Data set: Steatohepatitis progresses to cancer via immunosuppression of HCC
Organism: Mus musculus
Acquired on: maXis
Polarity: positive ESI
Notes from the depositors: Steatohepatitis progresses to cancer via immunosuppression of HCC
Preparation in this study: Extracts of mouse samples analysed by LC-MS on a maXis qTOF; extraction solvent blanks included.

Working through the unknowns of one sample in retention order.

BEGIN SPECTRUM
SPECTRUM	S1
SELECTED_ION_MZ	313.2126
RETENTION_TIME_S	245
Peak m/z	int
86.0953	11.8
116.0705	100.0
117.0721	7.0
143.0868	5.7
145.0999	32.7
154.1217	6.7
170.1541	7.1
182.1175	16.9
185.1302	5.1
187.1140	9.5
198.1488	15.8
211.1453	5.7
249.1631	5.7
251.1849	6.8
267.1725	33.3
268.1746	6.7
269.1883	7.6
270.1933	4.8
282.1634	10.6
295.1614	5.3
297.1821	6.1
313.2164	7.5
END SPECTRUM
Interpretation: Likely formula C16H28N2O4 ([M+H]+, ion C16H29N2O4+). Class: Carboxylic acids and derivatives. This scan alone may not settle the call.
Peak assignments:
- 116.0705 = C5H10NO2+ loss of C11H19NO2
- 154.1217 = C9H16NO+ loss of C7H13NO3
- 170.1541 = C10H20NO+ loss of C6H9NO3
- 182.1175 = C10H16NO2+ loss of C6H13NO2
- 198.1488 = C11H20NO2+ loss of C5H9NO2
- 211.1453 = C11H19N2O2+ loss of C5H10O2
- 297.1821 = C15H25N2O4+ loss of CH4

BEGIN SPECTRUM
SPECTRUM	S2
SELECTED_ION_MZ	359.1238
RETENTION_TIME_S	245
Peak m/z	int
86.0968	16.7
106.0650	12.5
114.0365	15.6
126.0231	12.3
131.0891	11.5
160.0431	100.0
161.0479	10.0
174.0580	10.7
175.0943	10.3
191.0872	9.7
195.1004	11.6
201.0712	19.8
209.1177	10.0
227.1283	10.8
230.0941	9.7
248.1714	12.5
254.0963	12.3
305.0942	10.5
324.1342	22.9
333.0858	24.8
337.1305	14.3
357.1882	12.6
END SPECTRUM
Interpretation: Low-mass fragments fit 106.0650 C7H8N+, 86.0968 C5H12N+. Often a marker: 86.0968 (leucine or isoleucine immonium); isomers are possible.

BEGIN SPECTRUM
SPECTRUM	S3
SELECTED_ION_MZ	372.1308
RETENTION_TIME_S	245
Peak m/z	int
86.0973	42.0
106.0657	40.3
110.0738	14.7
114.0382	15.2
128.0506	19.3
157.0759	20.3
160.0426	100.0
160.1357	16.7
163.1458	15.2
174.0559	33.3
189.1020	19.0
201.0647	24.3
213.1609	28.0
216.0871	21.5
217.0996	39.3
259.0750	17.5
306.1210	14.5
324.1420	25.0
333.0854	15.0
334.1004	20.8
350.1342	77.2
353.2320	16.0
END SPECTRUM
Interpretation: Low-mass fragments fit 157.0759 C10H9N2+, 106.0657 C7H8N+, 86.0973 C5H12N+. Often a marker: 86.0973 (leucine or isoleucine immonium); isomers are possible.

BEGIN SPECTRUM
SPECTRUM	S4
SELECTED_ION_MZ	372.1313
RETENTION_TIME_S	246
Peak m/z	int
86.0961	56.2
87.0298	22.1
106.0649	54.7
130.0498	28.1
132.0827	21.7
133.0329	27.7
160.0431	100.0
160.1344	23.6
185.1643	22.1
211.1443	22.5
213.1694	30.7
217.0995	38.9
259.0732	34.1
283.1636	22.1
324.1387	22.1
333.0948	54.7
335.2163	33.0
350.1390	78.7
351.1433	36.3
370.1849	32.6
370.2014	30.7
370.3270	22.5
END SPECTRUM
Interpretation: Low-mass fragments fit 130.0498 C5H8NO3+, 106.0649 C7H8N+, 86.0961 C5H12N+. Often a marker: 86.0961 (leucine or isoleucine immonium); isomers are possible.

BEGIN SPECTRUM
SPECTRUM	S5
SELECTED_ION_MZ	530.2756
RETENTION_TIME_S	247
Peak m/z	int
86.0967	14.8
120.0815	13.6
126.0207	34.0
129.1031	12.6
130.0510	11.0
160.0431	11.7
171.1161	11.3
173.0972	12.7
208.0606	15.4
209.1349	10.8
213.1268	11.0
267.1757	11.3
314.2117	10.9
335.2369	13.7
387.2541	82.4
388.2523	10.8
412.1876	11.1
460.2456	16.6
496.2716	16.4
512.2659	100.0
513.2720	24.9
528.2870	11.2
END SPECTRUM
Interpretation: Precursor loses H2O to 512.2659. Low-mass fragments fit 129.1031 C6H13N2O+, 120.0815 C8H10N+, 86.0967 C5H12N+. Tentative formulas, best first: C30H36N5O4+, score 0.16.

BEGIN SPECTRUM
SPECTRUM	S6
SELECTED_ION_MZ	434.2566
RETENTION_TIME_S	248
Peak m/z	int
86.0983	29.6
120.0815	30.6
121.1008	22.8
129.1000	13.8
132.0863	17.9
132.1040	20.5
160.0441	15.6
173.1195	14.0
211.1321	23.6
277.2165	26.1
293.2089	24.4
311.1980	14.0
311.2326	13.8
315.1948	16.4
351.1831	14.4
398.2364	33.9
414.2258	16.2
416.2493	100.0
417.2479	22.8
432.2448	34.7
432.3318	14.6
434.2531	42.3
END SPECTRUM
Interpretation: Precursor loses 2 H2O to 398.2364. Low-mass fragments fit 121.1008 C9H13+, 120.0815 C8H10N+. Often a marker: 120.0815 (phenylalanine immonium); isomers are possible.

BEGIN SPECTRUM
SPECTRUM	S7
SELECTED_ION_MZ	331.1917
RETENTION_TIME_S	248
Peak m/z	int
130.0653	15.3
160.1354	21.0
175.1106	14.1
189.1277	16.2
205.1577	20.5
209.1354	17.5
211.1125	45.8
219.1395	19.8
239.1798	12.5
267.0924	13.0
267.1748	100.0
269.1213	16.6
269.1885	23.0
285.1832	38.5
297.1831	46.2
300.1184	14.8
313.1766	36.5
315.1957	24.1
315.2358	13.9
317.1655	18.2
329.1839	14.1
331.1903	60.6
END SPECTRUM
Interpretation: Precursor loses CH2O2 + H2O to 267.1748. Low-mass fragments fit 130.0653 C9H8N+. Often a marker: 130.0653 (indole methylene); isomers are possible.

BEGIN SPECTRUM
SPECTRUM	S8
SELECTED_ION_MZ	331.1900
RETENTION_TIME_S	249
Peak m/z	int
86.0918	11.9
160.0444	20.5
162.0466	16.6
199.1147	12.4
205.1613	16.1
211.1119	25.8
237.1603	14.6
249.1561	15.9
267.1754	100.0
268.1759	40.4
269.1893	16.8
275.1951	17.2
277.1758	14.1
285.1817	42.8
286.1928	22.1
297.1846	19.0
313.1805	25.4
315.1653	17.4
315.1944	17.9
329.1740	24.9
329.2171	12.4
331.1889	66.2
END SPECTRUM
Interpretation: Likely formula C20H26O4 ([M+H]+, ion C20H27O4+).

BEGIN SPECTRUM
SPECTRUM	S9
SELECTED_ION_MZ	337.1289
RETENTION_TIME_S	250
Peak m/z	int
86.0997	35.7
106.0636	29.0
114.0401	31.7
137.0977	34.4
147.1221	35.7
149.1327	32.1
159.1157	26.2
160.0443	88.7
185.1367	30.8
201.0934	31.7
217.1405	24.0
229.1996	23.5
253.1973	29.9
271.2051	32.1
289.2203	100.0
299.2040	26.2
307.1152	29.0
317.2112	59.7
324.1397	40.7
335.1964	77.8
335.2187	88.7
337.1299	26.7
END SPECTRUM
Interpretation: Low-mass fragments fit 149.1327 C11H17+.

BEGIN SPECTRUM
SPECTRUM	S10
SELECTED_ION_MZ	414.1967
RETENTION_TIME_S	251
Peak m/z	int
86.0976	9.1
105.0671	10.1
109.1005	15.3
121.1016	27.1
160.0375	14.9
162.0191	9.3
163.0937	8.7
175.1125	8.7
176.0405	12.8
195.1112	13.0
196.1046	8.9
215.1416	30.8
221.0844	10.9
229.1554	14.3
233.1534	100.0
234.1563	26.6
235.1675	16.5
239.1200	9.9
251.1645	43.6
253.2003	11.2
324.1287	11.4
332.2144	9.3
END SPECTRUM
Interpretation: Low-mass fragments fit 121.1016 C9H13+, 109.1005 C8H13+.

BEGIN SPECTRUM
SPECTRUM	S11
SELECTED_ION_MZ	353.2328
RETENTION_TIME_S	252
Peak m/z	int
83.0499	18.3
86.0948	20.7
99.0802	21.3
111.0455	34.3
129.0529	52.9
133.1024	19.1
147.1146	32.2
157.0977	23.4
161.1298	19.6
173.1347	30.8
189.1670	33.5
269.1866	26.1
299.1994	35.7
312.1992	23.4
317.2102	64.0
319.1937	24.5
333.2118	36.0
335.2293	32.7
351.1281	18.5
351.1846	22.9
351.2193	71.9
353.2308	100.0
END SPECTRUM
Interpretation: Precursor loses 2 H2O to 317.2102. Low-mass fragments fit 83.0499 C5H7O+.

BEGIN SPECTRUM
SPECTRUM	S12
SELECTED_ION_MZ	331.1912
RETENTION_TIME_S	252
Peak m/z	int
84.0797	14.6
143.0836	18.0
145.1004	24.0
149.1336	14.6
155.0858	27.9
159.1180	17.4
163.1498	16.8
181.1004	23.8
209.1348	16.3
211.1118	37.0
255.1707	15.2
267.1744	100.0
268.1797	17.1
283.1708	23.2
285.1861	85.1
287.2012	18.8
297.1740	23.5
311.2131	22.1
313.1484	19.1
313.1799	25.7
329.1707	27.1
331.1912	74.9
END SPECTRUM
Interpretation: Precursor loses H2O to 313.1799, CO2 to 287.2012, CH2O2 to 285.1861, CH2O2 + H2O to 267.1744. Low-mass fragments fit 159.1180 C12H15+, 155.0858 C12H11+, 84.0797 C5H10N+.

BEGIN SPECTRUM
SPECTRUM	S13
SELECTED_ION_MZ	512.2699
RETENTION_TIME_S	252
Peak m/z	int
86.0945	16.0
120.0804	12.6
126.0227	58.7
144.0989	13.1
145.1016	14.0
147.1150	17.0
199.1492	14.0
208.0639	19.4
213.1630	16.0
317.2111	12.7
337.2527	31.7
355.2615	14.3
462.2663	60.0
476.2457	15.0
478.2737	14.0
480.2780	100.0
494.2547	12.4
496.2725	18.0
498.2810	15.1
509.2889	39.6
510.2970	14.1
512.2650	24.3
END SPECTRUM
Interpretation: Best ion formula, uncertain: C26H42NO7S+.

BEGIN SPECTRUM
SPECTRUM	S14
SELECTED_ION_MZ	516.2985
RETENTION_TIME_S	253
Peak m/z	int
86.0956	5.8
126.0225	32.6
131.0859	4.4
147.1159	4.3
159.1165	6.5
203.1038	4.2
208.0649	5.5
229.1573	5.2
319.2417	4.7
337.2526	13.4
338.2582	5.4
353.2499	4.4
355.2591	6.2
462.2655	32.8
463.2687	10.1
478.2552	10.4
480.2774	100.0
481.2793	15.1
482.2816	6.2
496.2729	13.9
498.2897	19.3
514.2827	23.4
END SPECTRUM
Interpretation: Tentatively taurohyocholic acid, CC(CCC(=O)NCCS(=O)(=O)O)C1CCC2C3C(O)C(O)C4CC(O)CCC4(C)C3CCC12C (C26H45NO7S, [M+H]+). Class: Steroids and steroid derivatives.
Chance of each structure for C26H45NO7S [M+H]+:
- taurohyocholic acid, CC(CCC(=O)NCCS(=O)(=O)O)C1CCC2C3C(O)C(O)C4CC(O)CCC4(C)C3CCC12C, p=0.54
- CC(CCC(=O)NCCS(=O)(=O)O)C1CCC2C3CC(O)C4CC(O)CCC4(C)C3CC(O)C12C, p=0.07
- CC(CCC(=O)NCCS(=O)(=O)O)C1CCC2C3(O)CCC4CC(O)CCC4(C)C3CC(O)C12C, p=0.05
- other, p=0.34
Peak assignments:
- 86.0956 = C5H12N+
- 126.0225 = C2H8NO3S+
- 131.0859 = C10H11+
- 147.1159 = C11H15+
- 159.1165 = C12H15+
- 208.0649 = C7H14NO4S+
- 229.1573 = C16H21O+
- 319.2417 = C24H31+ loss of C2H15NO7S
- 337.2526 = C24H33O+ loss of C2H13NO6S
- 462.2655 = C26H40NO4S+ loss of 3 H2O
- 480.2774 = C26H42NO5S+ loss of 2 H2O
- 498.2897 = C26H44NO6S+ loss of H2O

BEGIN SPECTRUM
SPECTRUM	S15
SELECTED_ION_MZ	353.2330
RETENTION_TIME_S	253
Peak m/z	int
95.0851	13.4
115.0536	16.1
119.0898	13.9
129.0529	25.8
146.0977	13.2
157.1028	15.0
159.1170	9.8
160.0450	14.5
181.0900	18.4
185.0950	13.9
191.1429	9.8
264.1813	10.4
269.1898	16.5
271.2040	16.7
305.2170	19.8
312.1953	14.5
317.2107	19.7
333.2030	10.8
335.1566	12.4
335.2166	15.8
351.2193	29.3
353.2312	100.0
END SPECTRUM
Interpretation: Likely formula C20H32O5 ([M+H]+, ion C20H33O5+).

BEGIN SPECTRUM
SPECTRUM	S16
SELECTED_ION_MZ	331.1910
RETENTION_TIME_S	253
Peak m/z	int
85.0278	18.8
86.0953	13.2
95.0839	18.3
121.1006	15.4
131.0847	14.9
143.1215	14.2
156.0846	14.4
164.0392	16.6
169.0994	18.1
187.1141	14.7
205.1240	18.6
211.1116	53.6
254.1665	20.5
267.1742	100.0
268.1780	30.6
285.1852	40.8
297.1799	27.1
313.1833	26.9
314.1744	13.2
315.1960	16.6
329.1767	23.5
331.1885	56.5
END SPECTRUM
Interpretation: Precursor loses CH2O2 to 285.1852, CH2O2 + H2O to 267.1742. Low-mass fragments fit 121.1006 C9H13+, 85.0278 C4H5O2+.

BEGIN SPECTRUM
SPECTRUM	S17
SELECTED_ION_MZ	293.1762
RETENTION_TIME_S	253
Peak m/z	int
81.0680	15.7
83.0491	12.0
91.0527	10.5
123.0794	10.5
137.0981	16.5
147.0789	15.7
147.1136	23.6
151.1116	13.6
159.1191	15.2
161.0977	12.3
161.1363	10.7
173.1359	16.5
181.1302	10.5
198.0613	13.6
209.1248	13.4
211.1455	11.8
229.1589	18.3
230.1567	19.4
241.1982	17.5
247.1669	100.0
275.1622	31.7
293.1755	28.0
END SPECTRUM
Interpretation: Ion formula C17H25O4+; adduct and structure open. This scan alone may not settle the call.

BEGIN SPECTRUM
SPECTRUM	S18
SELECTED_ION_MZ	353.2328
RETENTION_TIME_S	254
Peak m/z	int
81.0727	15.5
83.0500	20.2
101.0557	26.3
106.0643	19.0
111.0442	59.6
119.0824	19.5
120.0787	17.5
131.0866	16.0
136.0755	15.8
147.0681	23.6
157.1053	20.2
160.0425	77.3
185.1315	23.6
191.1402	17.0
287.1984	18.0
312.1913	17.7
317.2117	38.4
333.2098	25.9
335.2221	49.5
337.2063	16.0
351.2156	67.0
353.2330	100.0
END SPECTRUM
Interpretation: Likely formula C20H32O5 ([M+H]+, ion C20H33O5+). Much of the strong signal is not assigned to this ion.

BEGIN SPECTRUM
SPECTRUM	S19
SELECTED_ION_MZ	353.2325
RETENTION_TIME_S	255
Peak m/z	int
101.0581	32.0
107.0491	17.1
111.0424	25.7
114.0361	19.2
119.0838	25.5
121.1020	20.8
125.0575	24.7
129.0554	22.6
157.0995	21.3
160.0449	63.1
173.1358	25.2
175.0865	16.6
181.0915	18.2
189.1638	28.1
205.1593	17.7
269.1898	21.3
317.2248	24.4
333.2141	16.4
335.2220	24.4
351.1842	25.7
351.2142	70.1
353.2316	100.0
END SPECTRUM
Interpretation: Ion formula C20H33O5+; adduct and structure open. Much of the strong signal is not assigned to this ion.

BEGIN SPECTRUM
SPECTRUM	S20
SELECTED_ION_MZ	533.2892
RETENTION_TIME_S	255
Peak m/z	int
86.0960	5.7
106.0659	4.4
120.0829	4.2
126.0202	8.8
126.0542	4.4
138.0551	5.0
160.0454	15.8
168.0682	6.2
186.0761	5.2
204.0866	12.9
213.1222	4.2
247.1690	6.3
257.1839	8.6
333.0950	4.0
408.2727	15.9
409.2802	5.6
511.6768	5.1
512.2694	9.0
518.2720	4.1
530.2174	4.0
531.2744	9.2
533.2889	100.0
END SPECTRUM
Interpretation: Low-mass fragments fit 106.0659 C7H8N+, 86.0960 C5H12N+. Often a marker: 86.0960 (leucine or isoleucine immonium); isomers are possible.

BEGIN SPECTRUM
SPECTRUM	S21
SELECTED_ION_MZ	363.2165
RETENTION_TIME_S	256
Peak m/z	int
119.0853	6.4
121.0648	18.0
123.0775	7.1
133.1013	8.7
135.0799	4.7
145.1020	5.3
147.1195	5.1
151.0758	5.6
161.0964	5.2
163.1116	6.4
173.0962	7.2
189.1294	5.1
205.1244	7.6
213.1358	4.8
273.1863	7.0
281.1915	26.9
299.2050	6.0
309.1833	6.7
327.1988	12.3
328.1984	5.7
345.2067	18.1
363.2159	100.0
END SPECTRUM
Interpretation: Likely formula C21H30O5 ([M+H]+, ion C21H31O5+).
Chance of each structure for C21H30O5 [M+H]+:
- CC12CCC(=O)C=C1CCC1C2C(=O)CC2(C)C1CCC2(O)C(O)CO, p=0.12
- CC12CCC(=O)C=C1CCC1C2C(O)CC2(C)C(C(O)C(=O)O)CCC12, p=0.08
- CC1CC2C3CCC4=CC(=O)CCC4(C)C3C(O)CC2(C)C1(O)C(=O)O, p=0.06
- CC1=C2CC(=O)CCC2(C)C2C(O)CC3(C)C(CCC3(O)C(=O)O)C2C1, p=0.06
- CC=C1C(=O)CC2C3CCC(CC(=O)O)C(C)(CC(=O)O)C3CCC12C, p=0.03
- other, p=0.65
Peak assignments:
- 119.0853 = C9H11+
- 121.0648 = C8H9O+
- 133.1013 = C10H13+
- 135.0799 = C9H11O+
- 145.1020 = C11H13+
- 151.0758 = C9H11O2+
- 161.0964 = C11H13O+
- 163.1116 = C11H15O+
- 173.0962 = C12H13O+ loss of C9H18O4
- 273.1863 = C18H25O2+ loss of C3H6O3
- 281.1915 = C20H25O+ loss of CH6O4
- 309.1833 = C21H25O2+ loss of 3 H2O
- 345.2067 = C21H29O4+ loss of H2O
- 363.2159 = C21H31O5+ (precursor)

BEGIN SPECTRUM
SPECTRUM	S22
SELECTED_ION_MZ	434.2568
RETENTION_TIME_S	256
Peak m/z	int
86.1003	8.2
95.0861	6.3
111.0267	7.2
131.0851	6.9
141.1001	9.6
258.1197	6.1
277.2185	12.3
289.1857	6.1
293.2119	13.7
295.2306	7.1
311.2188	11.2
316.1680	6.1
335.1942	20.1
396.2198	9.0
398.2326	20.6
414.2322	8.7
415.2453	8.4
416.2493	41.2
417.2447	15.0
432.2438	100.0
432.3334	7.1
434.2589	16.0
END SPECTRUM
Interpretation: Low-mass fragments fit 131.0851 C10H11+, 95.0861 C7H11+.
